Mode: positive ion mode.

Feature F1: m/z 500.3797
115.0756 13 C6H11O2+
117.0912 100 C6H13O2+
175.1332 41 C9H19O3+
233.1748 13 C12H25O4+
271.1333 6
285.1122 6
313.1443 8
327.1600 6
345.1703 6
355.1549 6
359.1485 6
373.1285 7
373.1647 7
387.1838 7
405.1973 8
433.1919 7
451.1591 7
483.3535 6 C24H51O9+ loss of NH3
Call: [M+NH4]+ of C24H50O9; a weak lead is PPG (8), CC(O)COC(C)COC(C)COC(C)COC(C)COC(C)COC(C)COC(C)CO or something close to it. A better scan would help confirm this. Estimated probability 0.69. tR 466 s.
Possible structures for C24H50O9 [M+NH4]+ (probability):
  PPG (8), CC(O)COC(C)COC(C)COC(C)COC(C)COC(C)COC(C)COC(C)CO 0.27
  not listed 0.73

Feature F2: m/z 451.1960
145.1017 11 C11H13+
157.1012 11 C12H13+
239.1072 11 C16H15O2+
253.1232 12 C17H17O2+
267.1382 14 C18H19O2+
271.1330 14 C17H19O3+
281.1223 12
281.1503 13
295.1334 13
313.1435 16 C19H21O4+
327.1601 13 C20H23O4+
355.1537 13 C21H23O5+ loss of C2H8O4
359.1492 11 C20H23O6+ loss of C3H8O3
373.1647 11 C21H25O6+ loss of C2H6O3
401.1552 12
419.1734 17
433.1845 13
451.1972 100 C23H31O9+ precursor
Call: The ion is C23H31O9+. A better scan would help confirm this. Estimated probability 0.94. tR 460 s.

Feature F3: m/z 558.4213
99.0806 5 C6H11O+
115.0755 10 C6H11O2+
117.0912 100 C6H13O2+
175.1331 37 C9H19O3+
233.1747 14 C12H25O4+
Call: [M+NH4]+ of C27H56O10; best candidate, uncertain: PPG (9), CC(O)COC(C)COC(C)COC(C)COC(C)COC(C)COC(C)COC(C)COC(C)CO. Likely class: Organooxygen compounds. Estimated probability 0.64. tR 507 s.
Possible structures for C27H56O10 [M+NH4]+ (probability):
  PPG (9), CC(O)COC(C)COC(C)COC(C)COC(C)COC(C)COC(C)COC(C)COC(C)CO 0.64
  not listed 0.36

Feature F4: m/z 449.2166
107.0856 53 C8H11+
121.1017 54 C9H13+
133.1014 52 C10H13+
147.0807 55 C10H11O+
157.1015 56 C12H13+
171.1172 65 C13H15+
199.1118 56 C14H15O+
255.1380 55 C17H19O2+
269.1544 53 C18H21O2+
283.1696 55 C19H23O2+
297.1494 81 C19H21O3+
311.1648 100 C20H23O3+
339.1596 59 C21H23O4+
357.1710 72 C21H25O5+ loss of C3H8O3
371.1874 58
399.1823 54
417.1518 62
417.1921 54 C23H29O7+ loss of CH4O
Call: Ion formula probably C24H33O8+. Estimated probability 0.54. tR 502 s.

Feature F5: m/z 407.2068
199.1121 70 C14H15O+
227.1074 84 C15H15O2+
241.1230 96 C16H17O2+
255.1387 71 C17H19O2+
269.1179 74
269.1533 76 C18H21O2+
283.1330 86
287.1281 79 C17H19O4+
297.1121 73
297.1488 71 C19H21O3+
301.1438 98 C18H21O4+
311.1644 84 C20H23O3+ loss of C2H8O4
315.1227 73
329.1387 91 C19H21O5+ loss of C3H10O2
329.1752 97 C20H25O4+ loss of C2H6O3
375.1430 100
389.1509 76
389.2029 100
Call: Ion C22H31O7+, likely [M+H]+ of C22H30O7; structure open. Estimated probability 0.93. tR 467 s.

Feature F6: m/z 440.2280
253.1232 37
285.1485 49
299.1650 42 C19H23O3+
313.1437 64 C19H21O4+
327.1595 65 C20H23O4+
331.1537 51 C19H23O5+
345.1702 83 C20H25O5+ loss of C2H9NO3
355.1544 36 C21H23O5+ loss of CH11NO3
359.1857 36 C21H27O5+ loss of CH7NO3
363.1421 39
363.1818 42 C20H27O6+ loss of C2H7NO2
373.1648 88 C21H25O6+ loss of CH9NO2
377.2012 40
387.1801 42 C22H27O6+ loss of 2 H2O + NH3
391.1376 41
391.1802 82
405.1935 100
423.2079 67
Call: Ion C22H34NO8+, likely [M+NH4]+ of C22H30O8; structure open. Estimated probability 0.99. tR 477 s.

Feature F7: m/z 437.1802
173.0967 9 C12H13O+
211.1125 9 C15H15O+
215.1069 9 C14H15O2+
239.1081 11 C16H15O2+
239.1439 9 C17H19O+
257.1189 11
271.1353 11
281.1193 9
299.1297 12
313.1462 10
317.1411 10
327.1250 10
341.1750 9 C21H25O4+ loss of CH4O5
359.1498 12 C20H23O6+ loss of C2H6O3
377.1596 10 C20H25O7+ loss of C2H4O2
405.1523 12
419.2194 10
437.1830 100 C22H29O9+ precursor
Call: Ion C22H29O9+, likely [M+H]+ of C22H28O9; structure open. Estimated probability 0.81. tR 451 s.

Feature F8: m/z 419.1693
161.0963 6 C11H13O+
211.1122 7 C15H15O+
253.1243 6
267.1385 7 C18H19O2+
281.1179 6 C18H17O3+
281.1536 7 C19H21O2+
285.1478 6
299.1649 7 C19H23O3+
313.1436 7 C19H21O4+
323.1651 6
327.1602 9 C20H23O4+ loss of H5NaO4
341.1761 9
359.1859 7
369.1716 6
387.1400 8
401.1485 6
401.2006 10
419.1683 100 C20H28NaO8+ precursor
Call: Ion formula probably C20H28NaO8+. This ion alone may not settle the call. Estimated probability 0.75. tR 477 s.

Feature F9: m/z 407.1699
227.1074 10 C15H15O2+
241.1223 10 C16H17O2+
255.1387 10 C17H19O2+
269.1177 13 C17H17O3+
283.1333 11 C18H19O3+
283.1691 9 C19H23O2+
287.1287 8 C17H19O4+
297.1124 8 C18H17O4+
301.1438 11 C18H21O4+
311.1648 10 C20H23O3+ loss of CH4O5
315.1233 9 C18H19O5+ loss of C3H8O3
329.1386 13 C19H21O5+ loss of C2H6O3
329.1753 11 C20H25O4+ loss of CH2O4
343.1543 9 C20H23O5+ loss of CH2O2 + H2O
347.1499 10 C19H23O6+ loss of C2H4O2
375.1424 13
389.1534 12
407.1689 100 C21H27O8+ precursor
Call: Ion C21H27O8+, likely [M+H]+ of C21H26O8; structure open. Estimated probability 0.88. tR 448 s.

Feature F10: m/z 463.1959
107.0855 8 C8H11+
109.0651 7 C7H9O+
119.0859 7 C9H11+
121.1013 7 C9H13+
157.1013 8 C12H13+
255.1384 8 C17H19O2+
265.1237 8 C18H17O2+
311.1281 7 C19H19O4+
325.1434 8 C20H21O4+
339.1594 11 C21H23O4+
357.1697 7 C21H25O5+
367.1521 8
385.1638 11
413.1592 7 C23H25O7+ loss of CH6O2
417.1910 7 C23H29O7+ loss of CH2O2
431.1739 10
445.1808 10
463.1974 100 C24H31O9+ precursor
Call: Ion formula probably C24H31O9+. Estimated probability 0.54. tR 442 s.
Possible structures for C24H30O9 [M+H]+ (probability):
  COC(=O)C1CC(OC(C)=O)C(=O)C2C1(C)CCC1C(=O)OC(c3ccoc3CO)CC12C 0.10
  COC(=O)C1CC(OC(C)=O)C(=O)C2C1(C)CCC1C(=O)OC(C(O)c3ccco3)CC12C 0.07
  not listed 0.83

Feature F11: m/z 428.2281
213.1279 32 C15H17O+
227.1077 32 C15H15O2+
241.1229 39
245.1166 32
255.1387 61
273.1489 40
283.1329 76 C18H19O3+
301.1439 60 C18H21O4+
315.1590 82 C19H23O4+
319.1543 35 C18H23O5+
329.1385 51 C19H21O5+ loss of C2H13NO3
333.1700 73 C19H25O5+ loss of C2H9NO3
343.1544 40 C20H23O5+ loss of CH11NO3
347.1494 37 C19H23O6+ loss of C2H11NO2
361.1656 98 C20H25O6+ loss of CH9NO2
379.1777 84
393.1929 100
411.2078 34
Call: Ion C21H34NO8+, likely [M+NH4]+ of C21H30O8; structure open. Estimated probability 0.96. tR 506 s.

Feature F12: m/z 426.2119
243.1382 36 C16H19O2+
253.1224 33
257.1176 36
271.1334 57
285.1491 43 C18H21O3+
289.1433 34 C17H21O4+
299.1281 52 C18H19O4+
303.1591 47 C18H23O4+
313.1442 58 C19H21O4+
317.1388 37 C18H21O5+
331.1549 80 C19H23O5+ loss of C2H9NO3
345.1698 37 C20H25O5+ loss of CH7NO3
349.1653 54 C19H25O6+ loss of C2H7NO2
359.1492 79 C20H23O6+ loss of CH9NO2
363.1810 44 C20H27O6+ loss of CH5NO2
377.1602 79 C20H25O7+ loss of CH7NO
391.1743 100
409.1881 65
Call: Ion C21H32NO8+, likely [M+NH4]+ of C21H28O8; structure open. Estimated probability 0.94. tR 468 s.

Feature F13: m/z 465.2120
95.0492 18 C6H7O+
119.0858 20 C9H11+
133.1014 20 C10H13+
161.0966 18 C11H13O+
173.0968 18 C12H13O+
239.1089 20
239.1445 20
253.1228 22 C17H17O2+
267.1385 25 C18H19O2+
295.1335 18
309.1485 19
313.1441 23 C19H21O4+
327.1600 22 C20H23O4+
355.1552 22 C21H23O5+
387.1812 18 C22H27O6+ loss of C2H6O3
433.1970 19
447.2042 22
465.2174 100 C24H33O9+ precursor
Call: Ion formula probably C24H33O9+. Estimated probability 0.85. tR 472 s.
Possible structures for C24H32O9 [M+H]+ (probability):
  Renillafoulin A, CC(=O)OC1CCC(C)=CC2OC(=O)C(C)C2(O)C(OC(C)=O)C2C(C)(O)C(=O)C=CC12C 0.15
  not listed 0.85

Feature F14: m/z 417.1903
105.0701 6 C8H9+
109.0651 6 C7H9O+
119.0858 8 C9H11+
161.0970 7 C11H13O+
171.1171 6 C13H15+
173.0965 7 C12H13O+
201.0915 8 C13H13O2+
237.1284 7 C17H17O+
279.1382 8 C19H19O2+
285.1486 7 C18H21O3+
297.1490 8 C19H21O3+
311.1648 8 C20H23O3+
325.1435 7 C20H21O4+ loss of C3H8O3
339.1591 9 C21H23O4+ loss of C2H6O3
357.1708 8 C21H25O5+ loss of C2H4O2
385.1675 10
399.1777 14
417.1902 100 C23H29O7+ precursor
Call: Ion C23H29O7+, likely [M+H]+ of C23H28O7; structure open. A better scan would help confirm this. Estimated probability 0.73. tR 484 s.

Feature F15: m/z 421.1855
107.0855 8 C8H11+
213.1285 8 C15H17O+
241.1228 8 C16H17O2+
255.1384 8 C17H19O2+
269.1196 11
269.1515 9
283.1336 11 C18H19O3+
297.1498 9 C19H21O3+
301.1450 8 C18H21O4+
311.1287 10 C19H19O4+
311.1657 9 C20H23O3+
315.1611 8
325.1811 7 C21H25O3+ loss of CH4O5
329.1395 9 C19H21O5+ loss of C3H8O3
343.1553 10 C20H23O5+ loss of C2H6O3
361.1657 9 C20H25O6+ loss of C2H4O2
389.1556 13
421.1855 100 C22H29O8+ precursor
Call: Ion C22H29O8+, likely [M+H]+ of C22H28O8; structure open. Estimated probability 0.88. tR 510 s.

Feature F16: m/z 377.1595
211.1127 11 C15H15O+
215.1075 12 C14H15O2+
239.1067 12 C16H15O2+
257.1175 12 C16H17O3+
257.1537 12 C17H21O2+
271.1338 12 C17H19O3+
271.1683 11
281.1541 13 C19H21O2+ loss of CH4O5
285.1490 12 C18H21O3+ loss of C2H4O4
299.1283 15 C18H19O4+ loss of C2H6O3
299.1647 17 C19H23O3+ loss of CH2O4
317.1391 14 C18H21O5+ loss of C2H4O2
331.1541 12 C19H23O5+ loss of CH2O2
345.1340 15 C19H21O6+ loss of CH4O
345.1713 12
359.1487 13 C20H23O6+ loss of H2O
359.1870 19
377.1584 100 C20H25O7+ precursor
Call: The ion is C20H25O7+. May be an in-source fragment. Estimated probability 1.00. tR 454 s.

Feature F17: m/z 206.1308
81.0702 10 C6H9+
83.0494 4 C5H7O+
83.0858 14 C6H11+
86.0603 9 C4H8NO+
93.0700 14 C7H9+
95.0857 12 C7H11+
97.0649 18 C6H9O+
100.0758 16 C5H10NO+
107.0857 18 C8H11+ loss of C2H10ClNO
109.1013 9 C8H13+ loss of C2H8ClNO
111.0806 9 C7H11O+ loss of C3H10ClN
111.1170 19 C8H15+ loss of C2H6ClNO
114.0915 13 C6H12NO+ loss of C4H9Cl
128.1435 5 C8H18N+ loss of C2H3ClO
135.1170 40
153.1276 28
170.1542 14 C10H20NO+ loss of HCl
206.1311 100 C10H21ClNO+ precursor
Call: Ion formula probably C10H21ClNO+. Estimated probability 0.80. tR 517 s.

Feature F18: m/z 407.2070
171.1169 75 C13H15+
227.1069 80 C15H15O2+
241.1230 92 C16H17O2+
255.1393 81 C17H19O2+
269.1172 77
269.1533 100 C18H21O2+
283.1328 63
287.1275 69 C17H19O4+
297.1483 69 C19H21O3+
301.1432 64 C18H21O4+
311.1638 81 C20H23O3+ loss of C2H8O4
315.1589 66 C19H23O4+ loss of C3H8O3
329.1375 78
329.1707 82
347.1484 76
357.1698 66 C21H25O5+ loss of CH6O2
375.1415 70
389.1984 88
Call: Ion C22H31O7+, likely [M+H]+ of C22H30O7; structure open. Estimated probability 0.89. tR 488 s.

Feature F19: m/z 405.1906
225.1278 12 C16H17O+
239.1436 13 C17H19O+
253.1223 13 C17H17O2+
267.1385 16 C18H19O2+
281.1542 11 C19H21O2+
285.1486 15 C18H21O3+
295.1336 17 C19H19O3+
299.1284 12 C18H19O4+
299.1647 16 C19H23O3+
309.1493 15 C20H21O3+ loss of C2H8O4
313.1437 13 C19H21O4+ loss of C3H8O3
327.1596 25 C20H23O4+ loss of C2H6O3
345.1704 16 C20H25O5+ loss of C2H4O2
355.1548 16 C21H23O5+ loss of CH6O2
359.1853 14 C21H27O5+ loss of CH2O2
373.1657 20 C21H25O6+ loss of CH4O
387.1789 25
405.1907 100 C22H29O7+ precursor
Call: Ion C22H29O7+, likely [M+H]+ of C22H28O7; structure open. Estimated probability 0.86. tR 489 s.

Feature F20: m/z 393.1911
171.1170 41 C13H15+
213.0916 42 C14H13O2+
241.1226 52 C16H17O2+
255.1389 52 C17H19O2+
269.1182 39
269.1542 49 C18H21O2+
283.1328 40 C18H19O3+
287.1287 43 C17H19O4+
297.1491 60 C19H21O3+ loss of C2H8O4
301.1442 52 C18H21O4+ loss of C3H8O3
315.1227 43 C18H19O5+ loss of C3H10O2
315.1595 74 C19H23O4+ loss of C2H6O3
329.1756 50 C20H25O4+ loss of CH2O2 + H2O
333.1703 42 C19H25O5+ loss of C2H4O2
343.1548 45 C20H23O5+ loss of CH6O2
361.1260 43
375.1830 64
393.1927 100 C21H29O7+ precursor
Call: Ion C21H29O7+, likely [M+H]+ of C21H28O7; structure open. Estimated probability 0.89. tR 448 s.

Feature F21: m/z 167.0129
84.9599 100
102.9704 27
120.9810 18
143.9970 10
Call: Reads as inorganic or metal-containing ion. Estimated probability 0.80. tR 504 s.

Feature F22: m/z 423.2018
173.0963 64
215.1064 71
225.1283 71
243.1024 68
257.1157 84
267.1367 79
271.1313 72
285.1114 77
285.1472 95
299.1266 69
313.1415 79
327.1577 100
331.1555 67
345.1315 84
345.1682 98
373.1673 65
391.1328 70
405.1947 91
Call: The ion is C22H31O8+. A better scan would help confirm this. tR 449 s.

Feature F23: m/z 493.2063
95.0493 8 C6H7O+
95.0856 8 C7H11+
107.0858 9 C8H11+
109.0651 8 C7H9O+
119.0860 8 C9H11+
121.1014 8 C9H13+
123.0804 7 C8H11O+
133.1014 7 C10H13+
143.0860 8 C11H11+
159.0808 7 C11H11O+
171.1172 8 C13H15+
205.0865 7 C12H13O3+
309.1492 11 C20H21O3+
337.1438 7
355.1544 9 C21H23O5+
369.1696 7 C22H25O5+
461.1807 11 C24H29O9+ loss of CH4O
493.2072 100 C25H33O10+ precursor
Call: Ion formula probably C25H33O10+. A better scan would help confirm this. Estimated probability 0.60. tR 469 s.

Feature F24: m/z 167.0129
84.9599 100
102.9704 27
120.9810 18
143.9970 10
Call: Reads as inorganic or metal-containing ion. Estimated probability 0.80. tR 483 s.

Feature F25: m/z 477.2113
93.0701 8 C7H9+
107.0859 7 C8H11+
109.0651 7 C7H9O+
121.1013 7 C9H13+
133.1013 7 C10H13+
157.1013 7 C12H13+
161.0964 6 C11H13O+
215.1073 7 C14H15O2+
251.1443 7 C18H19O+
293.1534 7 C20H21O2+
321.1498 8
339.1590 8 C21H23O4+
353.1754 8 C22H25O4+
367.1538 7 C22H23O5+
381.1700 6 C23H25O5+ loss of C2H8O4
399.1784 11
445.1858 7 C24H29O8+ loss of CH4O
477.2141 100 C25H33O9+ precursor
Call: Ion formula probably C25H33O9+. A better scan would help confirm this. Estimated probability 0.77. tR 496 s.

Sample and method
Source given for the study: environmental samples
Acquired on: Q Exactive
Sample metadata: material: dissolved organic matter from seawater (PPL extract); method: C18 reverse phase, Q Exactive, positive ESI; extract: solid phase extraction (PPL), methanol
Data set: Lab ETNP 2017 and 2018
Tags: DOM, marine metabolomes
